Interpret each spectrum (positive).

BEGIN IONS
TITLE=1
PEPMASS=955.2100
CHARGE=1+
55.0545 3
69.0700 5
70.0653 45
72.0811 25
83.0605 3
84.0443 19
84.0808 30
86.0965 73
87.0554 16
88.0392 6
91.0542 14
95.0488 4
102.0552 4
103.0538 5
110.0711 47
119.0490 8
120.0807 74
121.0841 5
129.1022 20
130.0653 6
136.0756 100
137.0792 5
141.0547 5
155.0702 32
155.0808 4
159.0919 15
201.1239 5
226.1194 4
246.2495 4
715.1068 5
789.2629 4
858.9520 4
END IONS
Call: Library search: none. Formula: undetermined. Small ions: 159.0919 C10H11N2+, 155.0702 C8H11O3+, 141.0547 C7H9O3+, 136.0756 C8H10NO+, 130.0653 C9H8N+, 129.1022 C6H13N2O+, 120.0807 C8H10N+, 110.0711 C5H8N3+, 91.0542 C7H7+, 88.0392 C3H6NO2+, 87.0554 C3H7N2O+, 86.0965 C5H12N+, 84.0808 C5H10N+, 84.0443 C4H6NO+, 72.0811 C4H10N+, 70.0653 C4H8N+, 69.0700 C5H9+. Often a marker: 136.0756 (tyrosine immonium), 120.0807 (phenylalanine immonium), 110.0711 (histidine immonium); isomers are possible. Retention 325 s.

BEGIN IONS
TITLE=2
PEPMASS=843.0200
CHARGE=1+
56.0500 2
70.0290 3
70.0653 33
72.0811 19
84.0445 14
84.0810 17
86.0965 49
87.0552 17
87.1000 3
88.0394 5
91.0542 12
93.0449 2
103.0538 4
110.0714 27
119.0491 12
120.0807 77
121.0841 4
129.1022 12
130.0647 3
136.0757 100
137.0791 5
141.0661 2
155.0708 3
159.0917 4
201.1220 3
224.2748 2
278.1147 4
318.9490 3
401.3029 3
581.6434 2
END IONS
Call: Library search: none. Formula: undetermined. Small ions: 136.0757 C8H10NO+, 129.1022 C6H13N2O+, 120.0807 C8H10N+, 110.0714 C5H8N3+, 91.0542 C7H7+, 88.0394 C3H6NO2+, 87.0552 C3H7N2O+, 86.0965 C5H12N+, 84.0810 C5H10N+, 84.0445 C4H6NO+, 72.0811 C4H10N+, 70.0653 C4H8N+. Often a marker: 136.0757 (tyrosine immonium), 120.0807 (phenylalanine immonium), 110.0714 (histidine immonium); isomers are possible. Retention 308 s.

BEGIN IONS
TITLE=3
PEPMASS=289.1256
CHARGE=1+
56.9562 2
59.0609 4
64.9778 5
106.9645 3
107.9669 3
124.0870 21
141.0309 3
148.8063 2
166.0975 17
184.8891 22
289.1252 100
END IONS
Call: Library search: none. Formula: undetermined. Small ions: 166.0975 C8H12N3O+, 124.0870 C6H10N3+, 59.0609 C2H7N2+. Retention 706 s.

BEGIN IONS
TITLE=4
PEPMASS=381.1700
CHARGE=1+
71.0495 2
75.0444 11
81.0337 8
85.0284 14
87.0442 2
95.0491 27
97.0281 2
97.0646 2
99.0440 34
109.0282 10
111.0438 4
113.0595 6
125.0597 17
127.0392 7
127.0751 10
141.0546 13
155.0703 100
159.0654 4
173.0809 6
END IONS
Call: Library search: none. Tentative formulas, best first: C23H25O5+ (score 0.72, explains 100%). Assuming C23H25O5+: fragment formulas: 173.0809 C8H13O4+, 159.0654 C7H11O4+, 155.0703 C8H11O3+, 141.0546 C7H9O3+, 127.0751 C7H11O2+, 127.0392 C6H7O3+, 125.0597 C7H9O2+, 113.0595 C6H9O2+, 111.0438 C6H7O2+, 109.0282 C6H5O2+, 99.0440 C5H7O2+, 95.0491 C6H7O+, 85.0284 C4H5O2+, 81.0337 C5H5O+, 75.0444 C3H7O2+. Retention 328 s.

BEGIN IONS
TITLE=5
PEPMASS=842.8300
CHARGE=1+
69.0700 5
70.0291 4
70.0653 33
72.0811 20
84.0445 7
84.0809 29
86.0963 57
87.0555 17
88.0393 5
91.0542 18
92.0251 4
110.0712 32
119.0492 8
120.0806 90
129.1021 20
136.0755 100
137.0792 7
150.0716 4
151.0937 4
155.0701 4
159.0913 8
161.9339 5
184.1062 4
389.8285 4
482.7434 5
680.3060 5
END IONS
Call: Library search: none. Formula: undetermined. Small ions: 159.0913 C10H11N2+, 136.0755 C8H10NO+, 129.1021 C6H13N2O+, 120.0806 C8H10N+, 110.0712 C5H8N3+, 91.0542 C7H7+, 88.0393 C3H6NO2+, 87.0555 C3H7N2O+, 86.0963 C5H12N+, 84.0809 C5H10N+, 84.0445 C4H6NO+, 72.0811 C4H10N+, 70.0653 C4H8N+. Often a marker: 136.0755 (tyrosine immonium), 120.0806 (phenylalanine immonium), 110.0712 (histidine immonium); isomers are possible. Retention 332 s.

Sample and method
Organism: Homo sapiens
Instrument: Q Exactive
Study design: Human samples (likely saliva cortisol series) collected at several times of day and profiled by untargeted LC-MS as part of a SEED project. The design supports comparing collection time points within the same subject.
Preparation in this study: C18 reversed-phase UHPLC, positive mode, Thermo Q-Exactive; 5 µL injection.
Time: 19:00
Method: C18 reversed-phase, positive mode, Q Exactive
Study: SEED - - part 1 Jan 2018
Keywords: SEED, Human
